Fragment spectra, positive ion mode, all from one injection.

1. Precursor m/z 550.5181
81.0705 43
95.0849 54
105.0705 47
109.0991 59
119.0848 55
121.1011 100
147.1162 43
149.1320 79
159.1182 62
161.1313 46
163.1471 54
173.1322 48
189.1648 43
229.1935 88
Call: Formula candidates: C35H68NO3+ 0.67. Top candidate: [M+H]+ of C35H67NO3. Under C35H68NO3+: fragments: 229.1935 C17H25+, 163.1471 C12H19+, 119.0848 C9H11+, 105.0705 C8H9+, 95.0849 C7H11+, 81.0705 C6H9+. RT = 17.6 min

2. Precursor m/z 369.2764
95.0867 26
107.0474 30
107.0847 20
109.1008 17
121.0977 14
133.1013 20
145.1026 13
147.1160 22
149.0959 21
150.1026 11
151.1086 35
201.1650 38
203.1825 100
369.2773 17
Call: Small ions: 149.0959 C10H13O+, 109.1008 C8H13+, 107.0847 C8H11+. RT = 17.2 min

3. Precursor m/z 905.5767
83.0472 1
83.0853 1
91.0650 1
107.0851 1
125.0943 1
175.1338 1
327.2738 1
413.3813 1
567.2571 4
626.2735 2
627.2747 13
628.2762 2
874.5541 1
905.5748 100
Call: Small ions: 107.0851 C8H11+, 83.0853 C6H11+. RT = 18.1 min

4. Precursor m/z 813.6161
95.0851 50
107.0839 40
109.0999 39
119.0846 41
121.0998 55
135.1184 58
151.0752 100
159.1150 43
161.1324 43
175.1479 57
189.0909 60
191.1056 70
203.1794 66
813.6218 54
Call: Small ions: 151.0752 C9H11O2+, 119.0846 C9H11+, 95.0851 C7H11+. RT = 17.8 min

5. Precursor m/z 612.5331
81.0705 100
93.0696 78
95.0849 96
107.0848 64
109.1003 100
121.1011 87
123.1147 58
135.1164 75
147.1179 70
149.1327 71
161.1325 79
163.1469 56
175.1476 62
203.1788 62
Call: C40H70NO3+; most likely C40H66O3 as [M+NH4]+. No structure assigned. Confidence 0.80. RT = 17.3 min.
Peak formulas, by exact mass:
  m/z 203.1788 C15H23+
  m/z 163.1469 C12H19+
  m/z 109.1003 C8H13+
  m/z 107.0848 C8H11+
  m/z 95.0849 C7H11+
  m/z 93.0696 C7H9+
  m/z 81.0705 C6H9+

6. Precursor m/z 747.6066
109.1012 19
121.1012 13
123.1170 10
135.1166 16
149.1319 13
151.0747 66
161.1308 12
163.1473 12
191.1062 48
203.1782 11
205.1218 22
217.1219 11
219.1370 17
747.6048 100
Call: Formula candidates: C41H83N2O9+ 0.59; C53H79O2+ 0.39. Under C41H83N2O9+: peaks explained: 219.1370 C14H19O2+, 217.1219 C14H17O2+, 205.1218 C13H17O2+, 203.1782 C15H23+, 191.1062 C12H15O2+, 163.1473 C12H19+, 151.0747 C9H11O2+, 109.1012 C8H13+. RT = 18.0 min

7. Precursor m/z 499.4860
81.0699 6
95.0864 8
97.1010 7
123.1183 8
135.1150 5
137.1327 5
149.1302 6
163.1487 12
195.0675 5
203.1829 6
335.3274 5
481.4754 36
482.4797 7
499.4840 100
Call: Ion formula probably C35H63O+. RT = 17.9 min

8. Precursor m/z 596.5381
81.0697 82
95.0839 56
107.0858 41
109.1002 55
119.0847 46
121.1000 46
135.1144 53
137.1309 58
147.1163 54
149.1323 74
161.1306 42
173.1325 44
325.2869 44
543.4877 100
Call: Ion formula probably C40H70NO2+. Confidence 0.77. RT = 17.3 min.
Peak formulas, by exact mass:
  m/z 325.2869 C24H37+
  m/z 119.0847 C9H11+
  m/z 109.1002 C8H13+
  m/z 107.0858 C8H11+
  m/z 81.0697 C6H9+

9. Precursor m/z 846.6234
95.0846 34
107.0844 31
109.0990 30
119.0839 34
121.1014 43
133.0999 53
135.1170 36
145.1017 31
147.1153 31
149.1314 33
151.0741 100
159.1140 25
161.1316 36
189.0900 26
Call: Small ions: 107.0844 C8H11+, 95.0846 C7H11+. RT = 17.3 min

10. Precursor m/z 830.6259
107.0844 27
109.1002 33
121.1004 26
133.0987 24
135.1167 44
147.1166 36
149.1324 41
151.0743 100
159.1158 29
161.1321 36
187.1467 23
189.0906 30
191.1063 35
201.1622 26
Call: Small ions: 159.1158 C12H15+, 109.1002 C8H13+, 107.0844 C8H11+. RT = 17.4 min

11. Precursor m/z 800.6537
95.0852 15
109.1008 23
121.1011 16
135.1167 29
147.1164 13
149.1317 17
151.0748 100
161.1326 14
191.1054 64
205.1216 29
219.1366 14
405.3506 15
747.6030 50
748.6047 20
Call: C53H86NO4+; most likely C53H82O4 as [M+NH4]+. No structure assigned. Confidence 0.80. RT = 18.0 min.
Peak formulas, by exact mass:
  m/z 747.6030 C53H79O2+
  m/z 405.3506 C30H45+
  m/z 219.1366 C14H19O2+
  m/z 205.1216 C13H17O2+
  m/z 191.1054 C12H15O2+
  m/z 151.0748 C9H11O2+
  m/z 109.1008 C8H13+
  m/z 95.0852 C7H11+

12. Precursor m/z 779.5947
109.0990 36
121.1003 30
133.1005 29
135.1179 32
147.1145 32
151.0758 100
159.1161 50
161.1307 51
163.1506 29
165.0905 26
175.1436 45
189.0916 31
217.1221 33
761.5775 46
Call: Small ions: 159.1161 C12H15+. RT = 17.1 min

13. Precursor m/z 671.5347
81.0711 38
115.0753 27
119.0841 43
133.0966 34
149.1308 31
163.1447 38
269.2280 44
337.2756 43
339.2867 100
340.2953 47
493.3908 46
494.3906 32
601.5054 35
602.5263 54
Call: Ion formula probably C41H71N2O5+. Another ion of the same compound would help confirm this. RT = 17.6 min

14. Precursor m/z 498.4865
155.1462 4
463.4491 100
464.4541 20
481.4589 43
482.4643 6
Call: C31H64NO3+; most likely C31H60O3 as [M+NH4]+. No structure assigned. A better scan would help confirm this. Confidence 0.84. RT = 17.5 min.
Chance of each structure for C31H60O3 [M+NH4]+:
  19,27-dimethyl-28-oxononacosanoic acid, CC(=O)C(C)CCCCCCCC(C)CCCCCCCCCCCCCCCCCC(=O)O: 0.17
  CCCCCCCCCCCCCCCCCCCCCCCCCCC1C(=O)OC(C)C1O (in silico): 0.10
  30-oxohentriacontanoic acid, CC(=O)CCCCCCCCCCCCCCCCCCCCCCCCCCCCC(=O)O: 0.06
  26-oxohentriacontanoic acid, CCCCCC(=O)CCCCCCCCCCCCCCCCCCCCCCCCC(=O)O: 0.03
  none of these: 0.64
Peak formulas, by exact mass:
  m/z 481.4589 C31H61O3+
  m/z 463.4491 C31H59O2+

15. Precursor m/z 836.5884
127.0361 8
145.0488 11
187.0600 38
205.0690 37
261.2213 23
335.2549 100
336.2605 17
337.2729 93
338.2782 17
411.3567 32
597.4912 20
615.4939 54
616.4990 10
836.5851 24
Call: Not annotated. RT = 17.1 min

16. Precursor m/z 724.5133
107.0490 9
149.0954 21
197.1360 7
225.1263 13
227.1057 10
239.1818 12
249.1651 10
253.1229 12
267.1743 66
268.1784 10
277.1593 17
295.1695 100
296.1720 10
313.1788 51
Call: Small ions: 149.0954 C10H13O+, 107.0490 C7H7O+. RT = 17.1 min

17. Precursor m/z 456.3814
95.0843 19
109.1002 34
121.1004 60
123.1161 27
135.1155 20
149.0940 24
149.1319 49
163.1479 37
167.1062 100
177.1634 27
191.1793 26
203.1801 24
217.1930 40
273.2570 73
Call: C30H50NO2+; most likely C30H46O2 as [M+NH4]+. No structure assigned. Class: Prenol lipids. Confidence 0.80. RT = 17.4 min.
Peak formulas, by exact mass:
  m/z 273.2570 C20H33+
  m/z 191.1793 C14H23+
  m/z 177.1634 C13H21+
  m/z 167.1062 C10H15O2+
  m/z 163.1479 C12H19+
  m/z 109.1002 C8H13+
  m/z 95.0843 C7H11+

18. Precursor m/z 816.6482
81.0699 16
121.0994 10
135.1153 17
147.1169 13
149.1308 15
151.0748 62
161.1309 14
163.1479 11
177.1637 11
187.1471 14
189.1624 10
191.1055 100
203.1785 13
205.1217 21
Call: Small ions: 163.1479 C12H19+, 81.0699 C6H9+. RT = 18.1 min

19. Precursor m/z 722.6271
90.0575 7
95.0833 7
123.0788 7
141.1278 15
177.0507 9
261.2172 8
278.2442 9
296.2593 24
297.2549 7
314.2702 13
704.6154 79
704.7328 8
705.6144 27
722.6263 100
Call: Ion formula probably C44H84NO6+. RT = 17.7 min

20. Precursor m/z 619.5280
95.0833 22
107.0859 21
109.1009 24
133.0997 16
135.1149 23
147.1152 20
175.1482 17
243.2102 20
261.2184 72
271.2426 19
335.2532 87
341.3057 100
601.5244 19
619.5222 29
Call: Ion formula probably C39H71O5+. A better scan would help confirm this. RT = 18.1 min

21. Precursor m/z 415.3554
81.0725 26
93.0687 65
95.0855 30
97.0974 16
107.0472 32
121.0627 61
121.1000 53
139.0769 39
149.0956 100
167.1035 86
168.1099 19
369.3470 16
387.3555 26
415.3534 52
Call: Small ions: 149.0956 C10H13O+, 95.0855 C7H11+. RT = 17.9 min

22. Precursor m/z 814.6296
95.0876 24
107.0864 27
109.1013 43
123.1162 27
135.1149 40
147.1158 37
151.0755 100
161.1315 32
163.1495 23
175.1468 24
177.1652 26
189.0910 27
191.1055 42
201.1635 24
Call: Small ions: 151.0755 C9H11O2+, 109.1013 C8H13+. RT = 17.6 min

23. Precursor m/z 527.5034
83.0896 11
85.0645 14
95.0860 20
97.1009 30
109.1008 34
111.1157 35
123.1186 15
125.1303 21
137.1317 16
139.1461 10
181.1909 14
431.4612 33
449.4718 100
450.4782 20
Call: Ion formula probably C33H67O4+. Confidence 0.65. RT = 17.9 min.
Peak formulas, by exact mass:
  m/z 449.4718 C31H61O+
  m/z 431.4612 C31H59+
  m/z 137.1317 C10H17+
  m/z 111.1157 C8H15+
  m/z 109.1008 C8H13+
  m/z 97.1009 C7H13+
  m/z 95.0860 C7H11+
  m/z 85.0645 C5H9O+

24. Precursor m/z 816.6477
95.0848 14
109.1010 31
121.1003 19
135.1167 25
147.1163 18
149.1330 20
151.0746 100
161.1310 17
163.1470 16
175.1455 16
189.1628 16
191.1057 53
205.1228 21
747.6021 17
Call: Small ions: 163.1470 C12H19+, 109.1010 C8H13+, 95.0848 C7H11+. RT = 17.7 min

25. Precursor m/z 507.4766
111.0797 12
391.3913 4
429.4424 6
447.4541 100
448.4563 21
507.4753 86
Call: Losses from the precursor: C2H4O2 to 447.4541. Formula candidates: C33H63O3+ 0.84. Top candidate: [M+H]+ of C33H62O3. Under C33H63O3+: peaks explained: 447.4541 C31H59O+, 429.4424 C31H57+, 391.3913 C27H51O+, 111.0797 C7H11O+. RT = 18.0 min

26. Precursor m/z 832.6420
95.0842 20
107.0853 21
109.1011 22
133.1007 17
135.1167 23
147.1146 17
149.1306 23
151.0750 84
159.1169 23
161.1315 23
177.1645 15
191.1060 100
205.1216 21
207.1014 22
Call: Ion formula probably C53H86NO6+. Confidence 0.61. RT = 17.5 min.
Peak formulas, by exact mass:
  m/z 207.1014 C12H15O3+
  m/z 205.1216 C13H17O2+
  m/z 191.1060 C12H15O2+
  m/z 159.1169 C12H15+
  m/z 151.0750 C9H11O2+
  m/z 109.1011 C8H13+
  m/z 107.0853 C8H11+
  m/z 95.0842 C7H11+

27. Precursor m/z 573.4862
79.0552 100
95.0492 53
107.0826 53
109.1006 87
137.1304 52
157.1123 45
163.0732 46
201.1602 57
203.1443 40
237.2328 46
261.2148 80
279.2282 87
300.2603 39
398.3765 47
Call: Small ions: 109.1006 C8H13+, 95.0492 C6H7O+. RT = 17.1 min

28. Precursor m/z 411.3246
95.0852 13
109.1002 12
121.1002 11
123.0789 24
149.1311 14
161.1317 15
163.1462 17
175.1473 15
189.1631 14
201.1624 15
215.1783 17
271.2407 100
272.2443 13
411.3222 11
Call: Ion formula probably C28H43O2+. Confidence 0.85. RT = 18.1 min.
Peak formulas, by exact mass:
  m/z 411.3222 C28H43O2+ (precursor)
  m/z 271.2407 C20H31+
  m/z 215.1783 C16H23+
  m/z 201.1624 C15H21+
  m/z 189.1631 C14H21+
  m/z 109.1002 C8H13+
  m/z 95.0852 C7H11+

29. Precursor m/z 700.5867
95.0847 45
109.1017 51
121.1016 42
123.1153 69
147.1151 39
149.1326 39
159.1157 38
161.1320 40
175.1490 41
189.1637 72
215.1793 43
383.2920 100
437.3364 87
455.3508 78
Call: Ion formula probably C44H78NO5+. A better scan would help confirm this. Confidence 0.80. RT = 18.0 min.
Peak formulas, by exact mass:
  m/z 455.3508 C30H47O3+
  m/z 383.2920 C26H39O2+
  m/z 215.1793 C16H23+
  m/z 189.1637 C14H21+
  m/z 159.1157 C12H15+
  m/z 109.1017 C8H13+
  m/z 95.0847 C7H11+

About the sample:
Source given for the study: eudicotyledons
Mass spectrometer: Maxis II q-TOF
Study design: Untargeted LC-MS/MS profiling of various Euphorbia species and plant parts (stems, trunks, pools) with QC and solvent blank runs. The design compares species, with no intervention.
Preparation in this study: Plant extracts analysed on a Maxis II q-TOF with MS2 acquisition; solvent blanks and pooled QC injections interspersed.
Dataset: Various plant parts
